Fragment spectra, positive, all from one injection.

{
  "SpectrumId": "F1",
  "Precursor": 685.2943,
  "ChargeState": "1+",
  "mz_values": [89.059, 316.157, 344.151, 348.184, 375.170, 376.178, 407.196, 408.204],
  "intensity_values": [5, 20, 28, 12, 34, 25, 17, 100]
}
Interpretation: Low-mass fragments fit 89.059 C4H9O2+. Eluted at 626 s.

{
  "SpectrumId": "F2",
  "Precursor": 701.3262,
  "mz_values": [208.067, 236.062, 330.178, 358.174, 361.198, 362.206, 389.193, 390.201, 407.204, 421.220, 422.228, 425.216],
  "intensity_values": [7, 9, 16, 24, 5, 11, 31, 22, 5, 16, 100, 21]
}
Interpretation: Unknown. Eluted at 629 s.

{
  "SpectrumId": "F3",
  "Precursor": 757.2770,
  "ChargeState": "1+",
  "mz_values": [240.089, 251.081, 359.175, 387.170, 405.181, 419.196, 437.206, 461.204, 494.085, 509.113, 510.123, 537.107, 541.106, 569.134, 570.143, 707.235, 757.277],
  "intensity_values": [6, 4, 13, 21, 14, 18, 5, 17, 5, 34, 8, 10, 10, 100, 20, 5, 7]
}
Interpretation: No annotation. Eluted at 625 s.

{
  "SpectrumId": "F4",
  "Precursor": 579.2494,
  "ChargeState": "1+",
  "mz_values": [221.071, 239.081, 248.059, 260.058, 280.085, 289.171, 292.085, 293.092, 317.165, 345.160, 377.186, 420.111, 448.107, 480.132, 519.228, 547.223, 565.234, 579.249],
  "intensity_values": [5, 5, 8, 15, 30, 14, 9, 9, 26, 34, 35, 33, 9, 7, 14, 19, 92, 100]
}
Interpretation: Candidate ion formulas, none certain: C35H35N2O6+, score 0.36. Losses from the precursor: CH4O to 547.223, C2H4O2 to 519.228. Eluted at 625 s.

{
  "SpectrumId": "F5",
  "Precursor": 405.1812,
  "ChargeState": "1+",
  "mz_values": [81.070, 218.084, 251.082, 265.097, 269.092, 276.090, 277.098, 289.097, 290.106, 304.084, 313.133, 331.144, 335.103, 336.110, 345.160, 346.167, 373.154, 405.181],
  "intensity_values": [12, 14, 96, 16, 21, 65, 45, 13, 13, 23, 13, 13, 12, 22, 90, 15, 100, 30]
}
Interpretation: C24H25N2O4+; most likely C24H24N2O4 as [M+H]+. No structure assigned. Eluted at 627 s.
Fragment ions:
- m/z 81.070 C6H9+
- m/z 218.084 C15H10N2+•
- m/z 251.082 C15H11N2O2+
- m/z 265.097 C16H13N2O2+
- m/z 269.092 C15H13N2O3+
- m/z 276.090 C17H12N2O2+•
- m/z 277.098 C17H13N2O2+
- m/z 289.097 C18H13N2O2+
- m/z 290.106 C18H14N2O2+•
- m/z 304.084 C18H12N2O3+•
- m/z 313.133 C21H17N2O+ loss of C3H8O3
- m/z 331.144 C21H19N2O2+ loss of C3H6O2
- m/z 335.103 C19H15N2O4+ loss of C5H10
- m/z 336.110 C19H16N2O4+•
- m/z 345.160 C22H21N2O2+ loss of C2H4O2
- m/z 346.167 C22H22N2O2+•
- m/z 373.154 C23H21N2O3+ loss of CH4O
- m/z 405.181 precursor

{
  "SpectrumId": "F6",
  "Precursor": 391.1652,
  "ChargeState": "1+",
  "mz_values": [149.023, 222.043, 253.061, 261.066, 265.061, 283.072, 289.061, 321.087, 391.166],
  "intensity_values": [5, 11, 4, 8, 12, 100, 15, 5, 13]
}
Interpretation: Ion formula probably C23H23N2O4+. Eluted at 625 s.
Fragment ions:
- m/z 149.023 C8H5O3+
- m/z 253.061 C14H9N2O3+
- m/z 261.066 C16H9N2O2+
- m/z 265.061 C15H9N2O3+
- m/z 283.072 C15H11N2O4+
- m/z 289.061 C17H9N2O3+
- m/z 321.087 C18H13N2O4+ loss of C5H10
- m/z 391.166 precursor

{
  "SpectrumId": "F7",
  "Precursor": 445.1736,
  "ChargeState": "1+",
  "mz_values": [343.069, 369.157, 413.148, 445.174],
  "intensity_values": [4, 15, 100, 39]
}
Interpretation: Ion formula probably C24H26N2NaO5+. Eluted at 625 s.
Fragment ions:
- m/z 343.069 C18H12N2NaO4+
- m/z 369.157 C22H22N2NaO2+ loss of C2H4O3
- m/z 413.148 C23H22N2NaO4+ loss of CH4O
- m/z 445.174 precursor

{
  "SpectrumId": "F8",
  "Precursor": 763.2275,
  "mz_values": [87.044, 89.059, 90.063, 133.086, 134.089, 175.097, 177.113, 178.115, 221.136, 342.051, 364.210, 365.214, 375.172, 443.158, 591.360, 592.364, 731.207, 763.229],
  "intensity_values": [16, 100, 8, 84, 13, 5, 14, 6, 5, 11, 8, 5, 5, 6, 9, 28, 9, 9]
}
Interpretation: Low-mass fragments fit 133.086 C6H13O3+, 89.059 C4H9O2+, 87.044 C4H7O2+. Eluted at 624 s.

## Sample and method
Source: Amycolatopsis japonicum
Instrument: Orbitrap ID-X
Preparation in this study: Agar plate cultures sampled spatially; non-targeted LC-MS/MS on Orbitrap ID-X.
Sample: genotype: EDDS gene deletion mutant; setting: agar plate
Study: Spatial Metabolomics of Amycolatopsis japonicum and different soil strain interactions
